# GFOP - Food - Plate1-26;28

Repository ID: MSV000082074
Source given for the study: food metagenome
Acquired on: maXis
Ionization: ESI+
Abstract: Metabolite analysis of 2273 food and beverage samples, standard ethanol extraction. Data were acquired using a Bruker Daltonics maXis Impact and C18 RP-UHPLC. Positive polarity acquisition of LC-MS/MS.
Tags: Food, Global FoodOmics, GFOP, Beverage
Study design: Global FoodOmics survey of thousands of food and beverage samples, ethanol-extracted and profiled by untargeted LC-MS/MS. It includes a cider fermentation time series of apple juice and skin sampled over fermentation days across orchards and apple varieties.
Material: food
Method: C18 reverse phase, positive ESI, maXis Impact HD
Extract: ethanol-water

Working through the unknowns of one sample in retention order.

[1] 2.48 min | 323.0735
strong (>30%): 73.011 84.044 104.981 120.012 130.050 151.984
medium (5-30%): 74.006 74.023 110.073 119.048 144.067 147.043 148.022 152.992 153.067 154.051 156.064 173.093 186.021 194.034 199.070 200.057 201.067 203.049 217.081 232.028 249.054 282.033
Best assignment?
Tentatively gamma-glutamyl-S-allylmercaptocysteine, C=CCSSCC(NC(=O)CCC(N)C(=O)O)C(=O)O (C11H18N2O5S2, [M+H]+). Class: Carboxylic acids and derivatives.
Chance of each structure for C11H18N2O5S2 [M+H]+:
- gamma-glutamyl-S-allylmercaptocysteine, C=CCSSCC(NC(=O)CCC(N)C(=O)O)C(=O)O, p=67%
- none of these, p=33%
Peak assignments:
- 73.011 C3H5S+
- 74.006 C2H4NS+
- 74.023 C2H4NO2+
- 84.044 C4H6NO+
- 119.048 C8H7O+
- 120.012 C3H6NO2S+
- 130.050 C5H8NO3+
- 144.067 C6H10NO3+
- 147.043 C9H7O2+
- 148.022 C8H6NS+
- 151.984 C3H6NO2S2+
- 153.067 C7H9N2O2+
- 154.051 C7H8NO3+
- 156.064 C7H10NO3+
- 173.093 C7H13N2O3+
- 186.021 C7H8NO3S+
- 199.070 C8H11N2O4+
- 203.049 C7H11N2O3S+
- 249.054 C8H13N2O5S+ (loss of C3H6S)

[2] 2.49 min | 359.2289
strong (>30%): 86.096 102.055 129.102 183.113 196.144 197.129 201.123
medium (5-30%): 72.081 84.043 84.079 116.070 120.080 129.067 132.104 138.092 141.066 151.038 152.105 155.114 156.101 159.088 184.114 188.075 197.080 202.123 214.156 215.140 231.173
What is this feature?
Ion C16H31N4O5+, likely [M+H]+ of C16H30N4O5; structure open.
Peak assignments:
- 72.081 C4H10N+
- 84.043 C4H6NO+
- 84.079 C5H10N+
- 86.096 C5H12N+
- 102.055 C4H8NO2+
- 116.070 C5H10NO2+
- 120.080 C8H10N+
- 129.067 C5H9N2O2+
- 129.102 C6H13N2O+
- 138.092 C8H12NO+
- 141.066 C6H9N2O2+
- 151.038 C8H7O3+
- 156.101 C8H14NO2+
- 159.088 C5H11N4O2+
- 183.113 C9H15N2O2+
- 196.144 C10H18N3O+
- 197.129 C10H17N2O2+
- 201.123 C9H17N2O3+
- 202.123 C13H16NO+

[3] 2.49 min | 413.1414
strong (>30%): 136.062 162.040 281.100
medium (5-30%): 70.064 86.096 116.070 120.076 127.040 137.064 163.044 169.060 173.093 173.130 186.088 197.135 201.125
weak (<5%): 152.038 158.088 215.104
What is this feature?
[M+H]+ of C15H20N6O8, probably N6-Threonylcarbamoyladenosine, CC(O)C(NC(=O)Nc1ncnc2c1ncn2C1OC(CO)C(O)C1O)C(=O)O. Class: Purine nucleosides.
Chance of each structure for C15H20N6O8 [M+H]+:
- N6-Threonylcarbamoyladenosine, CC(O)C(NC(=O)Nc1ncnc2c1ncn2C1OC(CO)C(O)C1O)C(=O)O, p=75%
- none of these, p=25%
Peak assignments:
- 70.064 C4H8N+
- 86.096 C5H12N+
- 116.070 C5H10NO2+
- 120.076 C3H10N3O2+
- 127.040 C6H7O3+
- 169.060 C7H9N2O3+
- 173.093 C7H13N2O3+
- 186.088 C7H12N3O3+
- 281.100 C10H13N6O4+ (piece *n1cnc2c(NC(=O)NC(C(=O)O)C(C)O)ncnc21)

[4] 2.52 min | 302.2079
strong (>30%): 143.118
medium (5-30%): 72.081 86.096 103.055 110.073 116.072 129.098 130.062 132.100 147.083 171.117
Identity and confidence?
Ion C14H28N3O4+, likely [M+H]+ of C14H27N3O4; structure open. This scan alone may not settle the call.
Peak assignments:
- 72.081 C4H10N+
- 86.096 C5H12N+
- 103.055 C8H7+
- 116.072 C5H10NO2+
- 130.062 C4H8N3O2+
- 132.100 C6H14NO2+
- 143.118 C7H15N2O+
- 171.117 C13H15+

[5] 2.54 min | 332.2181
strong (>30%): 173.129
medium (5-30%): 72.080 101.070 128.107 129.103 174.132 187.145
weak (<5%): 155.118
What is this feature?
Ion C15H30N3O5+, likely [M+H]+ of C15H29N3O5; structure open. Class: Carboxylic acids and derivatives.
Chance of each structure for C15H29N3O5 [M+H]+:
- Thr-Val-Ile, CCC(C)C(NC(=O)C(NC(=O)C(N)C(C)O)C(C)C)C(=O)O, p=19%
- Thr-Val-Leu, CC(C)CC(NC(=O)C(NC(=O)C(N)C(C)O)C(C)C)C(=O)O, p=17%
- none of these, p=64%
Peak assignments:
- 72.080 C4H10N+
- 101.070 C4H9N2O+
- 128.107 C7H14NO+
- 129.103 C6H13N2O+
- 155.118 C8H15N2O+
- 173.129 C8H17N2O2+
- 187.145 C9H19N2O2+

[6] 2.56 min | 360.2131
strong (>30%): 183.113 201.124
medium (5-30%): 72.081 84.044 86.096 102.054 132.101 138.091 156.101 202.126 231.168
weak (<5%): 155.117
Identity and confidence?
[M+H]+ of C16H29N3O6; a weak lead is Glu-Val-Leu, CC(C)CC(NC(=O)C(NC(=O)C(N)CCC(=O)O)C(C)C)C(=O)O or something close to it.
Chance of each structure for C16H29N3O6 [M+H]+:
- Glu-Val-Leu, CC(C)CC(NC(=O)C(NC(=O)C(N)CCC(=O)O)C(C)C)C(=O)O, p=32%
- Glu-Val-Ile, CCC(C)C(NC(=O)C(NC(=O)C(N)CCC(=O)O)C(C)C)C(=O)O, p=11%
- none of these, p=57%
Peak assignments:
- 72.081 C4H10N+
- 84.044 C4H6NO+
- 86.096 C5H12N+
- 102.054 C4H8NO2+
- 132.101 C6H14NO2+
- 138.091 C8H12NO+
- 155.117 C8H15N2O+
- 156.101 C8H14NO2+
- 183.113 C9H15N2O2+
- 201.124 C9H17N2O3+
- 231.168 C11H23N2O3+

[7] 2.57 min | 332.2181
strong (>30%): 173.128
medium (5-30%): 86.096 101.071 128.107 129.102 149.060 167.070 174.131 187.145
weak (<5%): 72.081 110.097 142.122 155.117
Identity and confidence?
Ion C15H30N3O5+, likely [M+H]+ of C15H29N3O5; structure open. This scan alone may not settle the call.
Peak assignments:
- 72.081 C4H10N+
- 86.096 C5H12N+
- 101.071 C4H9N2O+
- 110.097 C7H12N+
- 128.107 C7H14NO+
- 129.102 C6H13N2O+
- 142.122 C8H16NO+
- 149.060 C9H9O2+
- 155.117 C8H15N2O+
- 167.070 C9H11O3+
- 173.128 C8H17N2O2+
- 187.145 C9H19N2O2+

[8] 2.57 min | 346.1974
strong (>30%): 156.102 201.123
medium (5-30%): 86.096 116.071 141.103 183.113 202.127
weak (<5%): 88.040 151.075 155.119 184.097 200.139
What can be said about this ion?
[M+H]+ of C15H27N3O6; a weak lead is Asp-Leu-Val, CC(C)CC(NC(=O)C(N)CC(=O)O)C(=O)NC(C(=O)O)C(C)C or something close to it.
Chance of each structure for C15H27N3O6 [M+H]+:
- Asp-Leu-Val, CC(C)CC(NC(=O)C(N)CC(=O)O)C(=O)NC(C(=O)O)C(C)C, p=8%
- Asp-Ile-Val, CCC(C)C(NC(=O)C(N)CC(=O)O)C(=O)NC(C(=O)O)C(C)C, p=7%
- none of these, p=85%
Peak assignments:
- 86.096 C5H12N+
- 88.040 C3H6NO2+
- 116.071 C5H10NO2+
- 141.103 C7H13N2O+
- 151.075 C9H11O2+
- 155.119 C8H15N2O+
- 156.102 C8H14NO2+
- 183.113 C9H15N2O2+
- 184.097 C9H14NO3+
- 200.139 C9H18N3O2+
- 201.123 C9H17N2O3+
